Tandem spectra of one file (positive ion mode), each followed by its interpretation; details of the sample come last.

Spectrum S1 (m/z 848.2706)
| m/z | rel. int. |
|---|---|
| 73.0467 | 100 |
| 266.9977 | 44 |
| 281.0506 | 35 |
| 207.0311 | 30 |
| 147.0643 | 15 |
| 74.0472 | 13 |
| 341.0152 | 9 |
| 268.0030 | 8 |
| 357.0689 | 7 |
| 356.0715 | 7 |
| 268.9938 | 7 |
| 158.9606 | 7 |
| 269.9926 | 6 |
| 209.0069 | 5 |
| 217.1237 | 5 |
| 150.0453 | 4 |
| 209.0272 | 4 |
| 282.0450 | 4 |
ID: Reads as siloxane background ion. (p = 0.95). RT = 823 s

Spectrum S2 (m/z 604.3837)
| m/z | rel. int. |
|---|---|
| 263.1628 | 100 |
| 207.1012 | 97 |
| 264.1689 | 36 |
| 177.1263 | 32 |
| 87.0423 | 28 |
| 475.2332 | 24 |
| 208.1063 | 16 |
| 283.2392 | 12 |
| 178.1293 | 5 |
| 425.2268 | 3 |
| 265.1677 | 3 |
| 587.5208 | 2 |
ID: Likely Cc1cc(CCC(=O)OCCOCCOCCOC(=O)CCc2cc(C)c(O)c(C(C)(C)C)c2)cc(C(C)(C)C)c1O (C34H50O8, [M+NH4]+). Likely class: Benzene and substituted derivatives. (p = 0.73). RT = 824 s.
Peaks: m/z 475.2332 C26H35O8+ (loss of C8H19N); m/z 263.1628 C16H23O3+ (*CCOC(=O)CCc1cc(C)c(O)c(C(C)(C)C)c1); m/z 207.1012 C12H15O3+; m/z 177.1263 C12H17O+ (*Cc1cc(C)c(O)c(C(C)(C)C)c1)
Candidates for C34H50O8 [M+NH4]+, with the chance of each: Cc1cc(CCC(=O)OCCOCCOCCOC(=O)CCc2cc(C)c(O)c(C(C)(C)C)c2)cc(C(C)(C)C)c1O, p=73%; Cc1cc(O)c(C(C)(C)C)cc1CCC(=O)OCCOCCOCCOC(=O)CCc1cc(C(C)(C)C)c(O)cc1C, p=5%; other, p=22%

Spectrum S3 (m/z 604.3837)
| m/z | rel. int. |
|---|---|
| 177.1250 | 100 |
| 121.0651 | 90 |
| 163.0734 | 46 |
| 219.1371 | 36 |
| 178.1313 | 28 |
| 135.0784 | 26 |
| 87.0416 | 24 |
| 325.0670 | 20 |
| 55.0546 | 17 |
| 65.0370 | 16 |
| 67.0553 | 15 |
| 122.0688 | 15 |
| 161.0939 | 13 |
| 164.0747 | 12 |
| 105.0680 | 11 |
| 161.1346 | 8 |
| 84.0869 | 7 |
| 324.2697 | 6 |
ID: Tentative composition C34H54NO8+. This scan alone may not settle the call. Much of the strong signal is not assigned to this ion. RT = 814 s

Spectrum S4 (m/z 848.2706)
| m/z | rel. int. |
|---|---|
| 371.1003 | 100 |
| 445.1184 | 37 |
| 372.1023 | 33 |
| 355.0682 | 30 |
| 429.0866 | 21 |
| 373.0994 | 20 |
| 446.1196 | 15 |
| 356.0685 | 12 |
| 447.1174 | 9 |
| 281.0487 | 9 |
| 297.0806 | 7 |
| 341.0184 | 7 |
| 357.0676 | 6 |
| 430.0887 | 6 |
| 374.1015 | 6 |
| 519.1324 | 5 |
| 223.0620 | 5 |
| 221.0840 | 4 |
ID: Reads as siloxane background ion. This scan alone may not settle the call. (p = 0.93). RT = 818 s

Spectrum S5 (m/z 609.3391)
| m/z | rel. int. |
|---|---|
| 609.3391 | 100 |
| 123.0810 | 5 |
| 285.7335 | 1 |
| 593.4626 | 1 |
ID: Tentative composition C34H50NaO8+. This scan alone may not settle the call. (p = 0.79). RT = 817 s.
Peaks: m/z 609.3391 C34H50NaO8+ precursor; m/z 123.0810 C8H11O+

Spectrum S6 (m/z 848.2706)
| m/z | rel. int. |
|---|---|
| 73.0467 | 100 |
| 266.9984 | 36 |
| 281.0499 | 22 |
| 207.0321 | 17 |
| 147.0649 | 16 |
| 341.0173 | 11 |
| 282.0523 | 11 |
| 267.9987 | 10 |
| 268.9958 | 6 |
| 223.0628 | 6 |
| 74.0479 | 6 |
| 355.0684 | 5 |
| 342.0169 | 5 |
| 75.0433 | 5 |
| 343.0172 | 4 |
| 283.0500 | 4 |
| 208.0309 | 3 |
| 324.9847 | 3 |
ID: Reads as siloxane background ion. (p = 0.95). RT = 817 s

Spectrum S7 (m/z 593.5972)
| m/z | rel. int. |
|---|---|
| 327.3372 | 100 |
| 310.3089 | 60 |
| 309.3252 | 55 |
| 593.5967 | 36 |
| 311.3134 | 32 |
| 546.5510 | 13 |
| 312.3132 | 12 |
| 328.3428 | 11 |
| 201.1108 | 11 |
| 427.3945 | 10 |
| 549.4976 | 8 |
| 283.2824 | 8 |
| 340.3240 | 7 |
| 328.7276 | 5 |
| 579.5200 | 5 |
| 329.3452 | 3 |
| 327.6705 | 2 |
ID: Likely CCCCCCCCCCCCCCCCCC(=O)NCCNC(=O)CCCCCCCCCCCCCCCCC or a close isomer (C38H76N2O2, [M+H]+). Likely class: Fatty Acyls. (p = 0.72). RT = 823 s.
Peaks: m/z 593.5967 C38H77N2O2+ precursor; m/z 327.3372 C20H43N2O+; m/z 310.3089 C20H40NO+; m/z 309.3252 C20H41N2+
Candidates for C38H76N2O2 [M+H]+, with the chance of each: CCCCCCCCCCCCCCCCCC(=O)NCCNC(=O)CCCCCCCCCCCCCCCCC, p=72%; other, p=28%

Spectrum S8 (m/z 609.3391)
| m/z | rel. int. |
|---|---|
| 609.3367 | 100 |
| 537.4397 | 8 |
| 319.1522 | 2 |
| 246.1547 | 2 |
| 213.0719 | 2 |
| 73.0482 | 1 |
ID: Tentative composition C34H50NaO8+. This scan alone may not settle the call. RT = 816 s

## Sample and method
Source: Tunicata
Acquired on: 6545 Q-TOF LC/MS
Preparation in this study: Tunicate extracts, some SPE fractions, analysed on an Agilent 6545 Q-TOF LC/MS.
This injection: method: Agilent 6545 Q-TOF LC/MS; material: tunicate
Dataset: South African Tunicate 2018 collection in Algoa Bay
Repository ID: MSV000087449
